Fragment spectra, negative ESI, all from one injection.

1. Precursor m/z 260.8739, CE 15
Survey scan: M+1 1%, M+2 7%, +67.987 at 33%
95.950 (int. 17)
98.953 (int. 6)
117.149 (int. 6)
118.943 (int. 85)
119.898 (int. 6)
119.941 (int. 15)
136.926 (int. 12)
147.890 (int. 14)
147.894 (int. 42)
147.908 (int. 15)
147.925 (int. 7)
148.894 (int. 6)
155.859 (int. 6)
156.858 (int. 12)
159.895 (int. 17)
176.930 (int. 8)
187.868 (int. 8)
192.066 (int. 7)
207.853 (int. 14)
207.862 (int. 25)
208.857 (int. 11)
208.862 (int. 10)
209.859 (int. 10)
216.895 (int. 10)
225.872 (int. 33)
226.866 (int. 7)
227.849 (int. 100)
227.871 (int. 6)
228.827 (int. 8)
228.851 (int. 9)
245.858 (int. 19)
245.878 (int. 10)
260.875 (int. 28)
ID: Likely inorganic or metal-containing ion. A better scan would help confirm this. Observed at 5 s.

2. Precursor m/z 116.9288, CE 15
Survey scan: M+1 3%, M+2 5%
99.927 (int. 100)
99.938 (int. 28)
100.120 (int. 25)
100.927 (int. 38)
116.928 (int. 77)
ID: Likely inorganic or metal-containing ion. A better scan would help confirm this. Observed at 16 s.

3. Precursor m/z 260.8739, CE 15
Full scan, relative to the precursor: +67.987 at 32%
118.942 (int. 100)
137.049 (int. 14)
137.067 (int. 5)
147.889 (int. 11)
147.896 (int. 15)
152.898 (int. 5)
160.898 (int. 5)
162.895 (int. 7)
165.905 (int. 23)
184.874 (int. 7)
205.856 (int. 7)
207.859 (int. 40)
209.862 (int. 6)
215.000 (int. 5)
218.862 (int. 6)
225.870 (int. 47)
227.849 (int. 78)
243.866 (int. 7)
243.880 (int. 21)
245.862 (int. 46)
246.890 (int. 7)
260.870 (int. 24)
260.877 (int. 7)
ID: Likely inorganic or metal-containing ion. Observed at 22 s.

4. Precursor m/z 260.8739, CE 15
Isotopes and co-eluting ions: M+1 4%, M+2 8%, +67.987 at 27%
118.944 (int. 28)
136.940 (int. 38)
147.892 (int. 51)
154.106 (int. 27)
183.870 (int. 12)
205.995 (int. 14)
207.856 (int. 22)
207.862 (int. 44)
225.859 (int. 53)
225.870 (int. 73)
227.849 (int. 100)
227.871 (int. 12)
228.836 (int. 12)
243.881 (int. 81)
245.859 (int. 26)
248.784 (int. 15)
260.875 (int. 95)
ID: Likely inorganic or metal-containing ion. A better scan would help confirm this. Observed at 32 s.

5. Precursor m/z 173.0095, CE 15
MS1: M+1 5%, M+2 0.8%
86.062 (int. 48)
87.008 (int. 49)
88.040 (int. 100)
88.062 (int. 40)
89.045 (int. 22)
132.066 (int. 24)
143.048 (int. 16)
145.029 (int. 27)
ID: Ion formula probably C6H5O6-. Some main peaks are unassigned, so the spectrum may be mixed. Observed at 48 s.

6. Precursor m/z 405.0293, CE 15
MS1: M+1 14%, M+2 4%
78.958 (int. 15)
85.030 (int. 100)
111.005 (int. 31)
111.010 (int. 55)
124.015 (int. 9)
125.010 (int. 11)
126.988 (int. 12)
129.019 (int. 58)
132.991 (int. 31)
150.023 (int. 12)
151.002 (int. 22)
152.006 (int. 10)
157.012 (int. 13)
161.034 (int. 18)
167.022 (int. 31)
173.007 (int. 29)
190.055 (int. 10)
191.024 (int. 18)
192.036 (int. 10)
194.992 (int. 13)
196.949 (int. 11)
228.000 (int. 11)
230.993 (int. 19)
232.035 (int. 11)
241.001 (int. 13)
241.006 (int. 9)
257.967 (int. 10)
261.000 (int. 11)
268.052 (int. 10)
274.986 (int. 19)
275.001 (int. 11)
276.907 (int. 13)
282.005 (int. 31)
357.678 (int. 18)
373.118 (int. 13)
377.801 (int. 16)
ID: Ranked ion formulas (unconfirmed): C10H17N2O11S2- 0.10. Observed at 50 s.

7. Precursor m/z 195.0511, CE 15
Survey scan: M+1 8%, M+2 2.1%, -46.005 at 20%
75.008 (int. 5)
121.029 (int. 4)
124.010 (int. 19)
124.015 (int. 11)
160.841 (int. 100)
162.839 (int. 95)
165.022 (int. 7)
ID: Ion formula probably C6H11O7-. A better scan would help confirm this. Some main peaks are unassigned, so the spectrum may be mixed. Observed at 53 s.

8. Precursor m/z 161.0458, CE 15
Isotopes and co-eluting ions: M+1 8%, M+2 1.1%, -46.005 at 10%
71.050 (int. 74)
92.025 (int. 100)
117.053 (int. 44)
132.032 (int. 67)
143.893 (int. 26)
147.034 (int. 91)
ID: Composition C6H9O5-; not identified further. A better scan would help confirm this. Observed at 63 s.

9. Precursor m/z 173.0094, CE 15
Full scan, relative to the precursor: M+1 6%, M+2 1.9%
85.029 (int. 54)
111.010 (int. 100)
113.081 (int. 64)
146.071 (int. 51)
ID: Composition C6H5O6-; not identified further. A better scan would help confirm this. Some main peaks are unassigned, so the spectrum may be mixed. Observed at 69 s.

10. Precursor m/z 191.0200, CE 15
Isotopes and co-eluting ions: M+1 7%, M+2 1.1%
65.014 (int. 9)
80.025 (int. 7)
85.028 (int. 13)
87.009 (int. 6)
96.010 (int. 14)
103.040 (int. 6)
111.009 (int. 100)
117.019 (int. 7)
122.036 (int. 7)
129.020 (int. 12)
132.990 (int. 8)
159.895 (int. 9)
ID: Tentatively Citric acid, O=C(O)CC(O)(CC(=O)O)C(=O)O or a related isomer (C6H8O7, [M-H]-). Likely class: Carboxylic acids and derivatives. Observed at 77 s.
Chance of each structure for C6H8O7 [M-H]-: Citric acid, O=C(O)CC(O)(CC(=O)O)C(=O)O, p=0.44; 2-(dioxiran-3-ylmethyl)-2-hydroxybutanedioic acid, O=C(O)CC(O)(CC1OO1)C(=O)O, p=0.05; 4,5-dehydro-glucuronic acid, O=C(O)C1=C(O)C(O)C(O)C(O)O1, p=0.04; other, p=0.47
Annotated peaks: m/z 129.020 C5H5O4- (CH2O3 lost); m/z 117.019 C4H5O4- (C2H2O3 lost); m/z 111.009 C5H3O3- (CH4O4 lost); m/z 103.040 C4H7O3- (C2O4 lost); m/z 87.009 C3H3O3-; m/z 85.028 C4H5O2-

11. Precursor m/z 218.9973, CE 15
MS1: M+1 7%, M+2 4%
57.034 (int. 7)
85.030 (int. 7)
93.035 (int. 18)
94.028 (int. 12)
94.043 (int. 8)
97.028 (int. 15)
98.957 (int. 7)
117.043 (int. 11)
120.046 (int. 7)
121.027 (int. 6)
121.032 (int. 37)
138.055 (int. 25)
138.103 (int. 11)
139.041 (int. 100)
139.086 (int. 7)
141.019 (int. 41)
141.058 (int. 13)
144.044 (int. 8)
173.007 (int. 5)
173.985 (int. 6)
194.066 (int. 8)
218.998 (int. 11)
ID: Ion C7H7O6S-, likely [M-H]- of C7H8O6S; structure open. Likely class: Organic sulfuric acids and derivatives. A better scan would help confirm this. Observed at 85 s.
Annotated peaks: m/z 218.998 precursor; m/z 141.019 C6H5O4- (CH2O2S lost); m/z 139.041 C7H7O3- (SO3 lost); m/z 93.035 C6H5O-; m/z 85.030 C4H5O2-; m/z 57.034 C3H5O-

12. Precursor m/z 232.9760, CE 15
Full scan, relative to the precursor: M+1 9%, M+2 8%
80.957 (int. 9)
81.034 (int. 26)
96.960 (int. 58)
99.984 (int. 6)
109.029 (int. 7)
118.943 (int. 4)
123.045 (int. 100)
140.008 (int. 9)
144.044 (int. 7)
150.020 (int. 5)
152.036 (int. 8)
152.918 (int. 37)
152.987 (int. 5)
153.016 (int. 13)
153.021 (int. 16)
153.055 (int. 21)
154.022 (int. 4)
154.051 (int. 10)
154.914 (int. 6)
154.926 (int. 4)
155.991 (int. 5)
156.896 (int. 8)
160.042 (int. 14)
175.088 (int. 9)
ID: Composition C7H5O7S-; not identified further. A better scan would help confirm this. Some main peaks are unassigned, so the spectrum may be mixed. Observed at 100 s.

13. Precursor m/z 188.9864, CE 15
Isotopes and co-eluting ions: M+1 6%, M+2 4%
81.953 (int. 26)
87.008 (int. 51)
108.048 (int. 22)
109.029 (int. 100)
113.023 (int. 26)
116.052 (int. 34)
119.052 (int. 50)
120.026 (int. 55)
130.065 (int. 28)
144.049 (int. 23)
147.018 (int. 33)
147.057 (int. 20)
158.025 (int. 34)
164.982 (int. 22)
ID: Ion formula probably C6H5O5S-. Some main peaks are unassigned, so the spectrum may be mixed. Observed at 108 s.

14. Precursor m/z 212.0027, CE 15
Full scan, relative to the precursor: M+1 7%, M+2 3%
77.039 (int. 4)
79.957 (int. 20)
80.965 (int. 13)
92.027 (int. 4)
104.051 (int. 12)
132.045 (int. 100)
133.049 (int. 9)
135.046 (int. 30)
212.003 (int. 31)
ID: [M-H]- of C8H7NO4S; best candidate, uncertain: Indoxyl sulfate, O=S(=O)(O)Oc1c[nH]c2ccccc12. Observed at 139 s.
Chance of each structure for C8H7NO4S [M-H]-: Indoxyl sulfate, O=S(=O)(O)Oc1c[nH]c2ccccc12, p=0.57; other, p=0.43
Annotated peaks: m/z 212.003 precursor; m/z 132.045 C8H6NO- (SO3 lost); m/z 104.051 C7H6N-; m/z 80.965 HO3S-; m/z 77.039 C6H5-

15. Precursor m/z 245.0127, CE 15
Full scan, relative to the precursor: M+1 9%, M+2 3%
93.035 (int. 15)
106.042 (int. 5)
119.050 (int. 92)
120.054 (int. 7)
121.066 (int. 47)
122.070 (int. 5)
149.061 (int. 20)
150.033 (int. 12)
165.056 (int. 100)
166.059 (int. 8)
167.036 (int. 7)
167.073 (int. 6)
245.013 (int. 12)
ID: Likely 3-(3-Hydroxyphenyl)propionic acid sulfate, O=C(O)CCc1cccc(OS(=O)(=O)O)c1 (C9H10O6S, [M-H]-). Likely class: Phenylpropanoic acids. A better scan would help confirm this. Observed at 141 s.
Chance of each structure for C9H10O6S [M-H]-: 3-(3-Hydroxyphenyl)propionic acid sulfate, O=C(O)CCc1cccc(OS(=O)(=O)O)c1, p=0.78; other, p=0.22
Annotated peaks: m/z 245.013 precursor; m/z 167.036 C8H7O4- (CH2O2S lost); m/z 165.056 C9H9O3- (SO3 lost); m/z 149.061 C9H9O2- (O4S lost); m/z 121.066 C8H9O-; m/z 119.050 C8H7O-; m/z 93.035 C6H5O-

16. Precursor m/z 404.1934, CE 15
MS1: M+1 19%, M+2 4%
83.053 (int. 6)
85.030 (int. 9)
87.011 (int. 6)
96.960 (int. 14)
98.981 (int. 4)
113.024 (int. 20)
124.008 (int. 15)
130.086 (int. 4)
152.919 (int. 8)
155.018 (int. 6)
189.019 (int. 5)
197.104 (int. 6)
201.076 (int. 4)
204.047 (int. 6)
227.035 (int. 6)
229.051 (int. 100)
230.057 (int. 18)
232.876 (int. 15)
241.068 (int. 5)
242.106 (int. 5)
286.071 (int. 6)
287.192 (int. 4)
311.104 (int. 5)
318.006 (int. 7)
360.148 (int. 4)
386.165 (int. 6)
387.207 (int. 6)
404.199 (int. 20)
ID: Composition C18H30NO9-; not identified further. A better scan would help confirm this. Some main peaks are unassigned, so the spectrum may be mixed. Observed at 153 s.

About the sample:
Instrument: Waters SYNAPT G2-S
